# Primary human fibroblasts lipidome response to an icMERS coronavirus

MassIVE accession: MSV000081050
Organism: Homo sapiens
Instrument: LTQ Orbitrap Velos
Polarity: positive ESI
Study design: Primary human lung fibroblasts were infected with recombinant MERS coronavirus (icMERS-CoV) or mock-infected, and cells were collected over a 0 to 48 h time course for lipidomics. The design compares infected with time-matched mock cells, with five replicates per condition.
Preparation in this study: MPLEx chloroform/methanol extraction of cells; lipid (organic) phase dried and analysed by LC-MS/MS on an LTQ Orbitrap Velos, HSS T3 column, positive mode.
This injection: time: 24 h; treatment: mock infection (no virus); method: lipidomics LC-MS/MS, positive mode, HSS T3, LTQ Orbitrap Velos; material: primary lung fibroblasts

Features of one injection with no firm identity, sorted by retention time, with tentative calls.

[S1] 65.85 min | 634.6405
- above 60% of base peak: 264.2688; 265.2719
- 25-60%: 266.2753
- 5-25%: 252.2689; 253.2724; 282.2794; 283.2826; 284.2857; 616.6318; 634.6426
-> Ion formula C42H82NO2+; adduct and structure open. What was isolated is the M+2 isotope of that ion.

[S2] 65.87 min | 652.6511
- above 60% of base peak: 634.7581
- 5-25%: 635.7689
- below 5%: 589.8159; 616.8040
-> Reads as inorganic or metal-containing ion. Estimated probability 0.65.

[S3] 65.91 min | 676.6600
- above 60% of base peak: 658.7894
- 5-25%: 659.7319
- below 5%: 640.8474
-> Ion formula C44H86NO3+; adduct and structure open. A better scan would help confirm this.

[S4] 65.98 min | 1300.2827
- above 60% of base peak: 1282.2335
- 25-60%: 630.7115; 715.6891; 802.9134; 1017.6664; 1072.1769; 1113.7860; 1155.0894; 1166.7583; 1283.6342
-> Tentative composition C84H167N2O6+. Another ion of the same compound would help confirm this. Much of the strong signal is not assigned to this ion.

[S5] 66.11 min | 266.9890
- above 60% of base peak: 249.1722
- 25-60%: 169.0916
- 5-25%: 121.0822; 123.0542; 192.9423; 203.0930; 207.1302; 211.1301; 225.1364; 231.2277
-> Reads as inorganic or metal-containing ion. A better scan would help confirm this. Estimated probability 0.78.

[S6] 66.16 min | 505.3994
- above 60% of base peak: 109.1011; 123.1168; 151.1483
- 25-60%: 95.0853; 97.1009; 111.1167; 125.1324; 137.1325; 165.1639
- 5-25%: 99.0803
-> Ranked ion formulas (unconfirmed): C30H53N2O4+ (93% of fragment height). Top candidate: [M+H]+ of C30H52N2O4. Assuming C30H53N2O4+: fragment formulas: 165.1639 C12H21+, 151.1483 C11H19+, 137.1325 C10H17+, 125.1324 C9H17+, 123.1168 C9H15+, 111.1167 C8H15+, 109.1011 C8H13+, 99.0803 C6H11O+, 97.1009 C7H13+, 95.0853 C7H11+.

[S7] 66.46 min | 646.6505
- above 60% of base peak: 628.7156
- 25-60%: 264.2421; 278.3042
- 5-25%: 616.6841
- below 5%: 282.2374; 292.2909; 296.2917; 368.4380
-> Ion formula C43H84NO2+; adduct and structure open. A better scan would help confirm this. Much of the strong signal is not assigned to this ion.

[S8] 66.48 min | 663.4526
- above 60% of base peak: 495.2656 [C30H40O4P+]; 551.3288 [C34H48O4P+]
- 5-25%: 439.2029 [C26H32O4P+]; 607.3909 [C38H56O4P+]
-> [M+H]+ of C42H63O4P, probably Tris(2,4-di-tert-butylphenyl)phosphate, CC(C)(C)c1ccc(OP(=O)(Oc2ccc(C(C)(C)C)cc2C(C)(C)C)Oc2ccc(C(C)(C)C)cc2C(C)(C)C)c(C(C)(C)C)c1. Likely class: Organic phosphoric acids and derivatives. Estimated probability 0.80.
Possible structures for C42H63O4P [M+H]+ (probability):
0.80 Tris(2,4-di-tert-butylphenyl)phosphate, CC(C)(C)c1ccc(OP(=O)(Oc2ccc(C(C)(C)C)cc2C(C)(C)C)Oc2ccc(C(C)(C)C)cc2C(C)(C)C)c(C(C)(C)C)c1
0.04 tris(3,5-ditert-butylphenyl) phosphate, CC(C)(C)c1cc(OP(=O)(Oc2cc(C(C)(C)C)cc(C(C)(C)C)c2)Oc2cc(C(C)(C)C)cc(C(C)(C)C)c2)cc(C(C)(C)C)c1
0.16 other

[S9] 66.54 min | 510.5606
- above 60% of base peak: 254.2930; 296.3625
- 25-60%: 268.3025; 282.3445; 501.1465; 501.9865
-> Ion formula C34H72NO+; adduct and structure open. A better scan would help confirm this.

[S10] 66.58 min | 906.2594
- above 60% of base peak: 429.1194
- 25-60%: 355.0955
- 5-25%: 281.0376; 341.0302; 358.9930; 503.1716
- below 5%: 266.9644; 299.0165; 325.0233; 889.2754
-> Reads as siloxane background ion. A better scan would help confirm this. Estimated probability 0.93.

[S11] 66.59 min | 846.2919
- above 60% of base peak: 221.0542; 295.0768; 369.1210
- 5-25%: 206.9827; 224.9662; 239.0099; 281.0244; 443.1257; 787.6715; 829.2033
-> Reads as siloxane background ion. A better scan would help confirm this. Estimated probability 0.93.

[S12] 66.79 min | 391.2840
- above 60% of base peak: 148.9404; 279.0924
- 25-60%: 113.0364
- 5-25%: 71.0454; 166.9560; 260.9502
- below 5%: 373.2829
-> Tentative composition C24H39O4+. A better scan would help confirm this. Much of the strong signal is not assigned to this ion.

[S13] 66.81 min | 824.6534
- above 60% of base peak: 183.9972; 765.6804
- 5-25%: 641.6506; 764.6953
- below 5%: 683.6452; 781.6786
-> Tentative composition C48H91NO7P+. A better scan would help confirm this. Much of the strong signal is not assigned to this ion.

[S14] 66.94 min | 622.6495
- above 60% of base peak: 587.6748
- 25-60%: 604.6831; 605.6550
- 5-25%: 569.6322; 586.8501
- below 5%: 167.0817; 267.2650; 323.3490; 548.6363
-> Ion formula C41H84NO2+; adduct and structure open. A better scan would help confirm this. Much of the strong signal is not assigned to this ion.

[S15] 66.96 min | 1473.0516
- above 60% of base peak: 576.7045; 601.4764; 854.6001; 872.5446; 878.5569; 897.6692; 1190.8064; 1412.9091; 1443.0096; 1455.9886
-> Tentative composition C81H152NO17P2+. Much of the strong signal is not assigned to this ion.

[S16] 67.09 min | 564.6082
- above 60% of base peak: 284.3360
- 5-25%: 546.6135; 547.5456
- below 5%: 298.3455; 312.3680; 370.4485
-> Ion formula C38H78NO+; adduct and structure open. A better scan would help confirm this.

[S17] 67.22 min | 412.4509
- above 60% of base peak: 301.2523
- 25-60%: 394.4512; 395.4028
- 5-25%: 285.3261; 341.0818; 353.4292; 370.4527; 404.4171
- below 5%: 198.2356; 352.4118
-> Ion formula C27H58NO+; adduct and structure open. A better scan would help confirm this. Much of the strong signal is not assigned to this ion.

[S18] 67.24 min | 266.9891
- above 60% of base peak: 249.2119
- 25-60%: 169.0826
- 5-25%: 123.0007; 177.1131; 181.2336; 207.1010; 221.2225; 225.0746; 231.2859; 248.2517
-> Reads as inorganic or metal-containing ion. A better scan would help confirm this. Estimated probability 0.78.

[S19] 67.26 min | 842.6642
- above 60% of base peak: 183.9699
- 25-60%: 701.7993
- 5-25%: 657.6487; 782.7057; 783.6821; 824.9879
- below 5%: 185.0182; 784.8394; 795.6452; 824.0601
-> Tentative composition C48H93NO8P+. Much of the strong signal is not assigned to this ion.

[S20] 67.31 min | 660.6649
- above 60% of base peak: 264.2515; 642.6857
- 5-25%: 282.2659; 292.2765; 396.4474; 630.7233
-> Tentative composition C44H86NO2+. A better scan would help confirm this. Much of the strong signal is not assigned to this ion.

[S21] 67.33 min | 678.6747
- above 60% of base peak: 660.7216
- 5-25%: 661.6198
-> Tentative composition C44H88NO3+. Another ion of the same compound would help confirm this. Much of the strong signal is not assigned to this ion.

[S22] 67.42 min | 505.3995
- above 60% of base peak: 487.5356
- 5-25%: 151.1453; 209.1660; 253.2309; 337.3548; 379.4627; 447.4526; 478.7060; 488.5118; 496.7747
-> Tentative composition C30H53N2O4+. A better scan would help confirm this. Much of the strong signal is not assigned to this ion.

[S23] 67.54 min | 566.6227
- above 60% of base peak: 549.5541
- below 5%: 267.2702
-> Tentative composition C38H80NO+. A better scan would help confirm this. Much of the strong signal is not assigned to this ion.

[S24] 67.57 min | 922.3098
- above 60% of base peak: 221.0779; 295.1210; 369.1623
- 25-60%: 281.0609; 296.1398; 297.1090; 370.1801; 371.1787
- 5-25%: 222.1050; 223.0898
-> Reads as siloxane background ion. A better scan would help confirm this. Estimated probability 0.93.

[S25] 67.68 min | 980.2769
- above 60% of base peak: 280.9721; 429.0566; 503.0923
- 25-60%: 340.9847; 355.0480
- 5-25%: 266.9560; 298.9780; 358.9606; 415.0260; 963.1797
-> Reads as siloxane background ion. A better scan would help confirm this. Estimated probability 0.93.

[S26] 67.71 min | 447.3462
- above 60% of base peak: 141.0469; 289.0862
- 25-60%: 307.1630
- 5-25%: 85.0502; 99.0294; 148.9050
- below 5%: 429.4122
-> Tentative composition C28H47O4+. A better scan would help confirm this. Much of the strong signal is not assigned to this ion.

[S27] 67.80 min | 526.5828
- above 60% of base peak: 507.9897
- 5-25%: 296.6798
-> Reads as inorganic or metal-containing ion. A better scan would help confirm this. Estimated probability 0.78.

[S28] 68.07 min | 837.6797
- above 60% of base peak: 654.6148 [C42H81NNaO2+]
- 25-60%: 146.9817 [C2H5NaO4P+]
- 5-25%: 184.0733; 614.6223; 778.6072 [C44H86NNaO6P+]
-> Probably SM 42:1;O2, C47H95N2O6P, as [M+Na]+. Estimated probability 0.81.

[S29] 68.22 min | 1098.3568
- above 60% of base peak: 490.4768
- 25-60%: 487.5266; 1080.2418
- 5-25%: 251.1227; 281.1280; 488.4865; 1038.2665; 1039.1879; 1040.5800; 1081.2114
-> Reads as siloxane background ion. A better scan would help confirm this. Estimated probability 0.93.

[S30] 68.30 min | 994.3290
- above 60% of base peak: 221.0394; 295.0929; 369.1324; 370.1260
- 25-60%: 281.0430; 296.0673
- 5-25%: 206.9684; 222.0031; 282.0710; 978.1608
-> Reads as siloxane background ion. A better scan would help confirm this. Estimated probability 0.93.
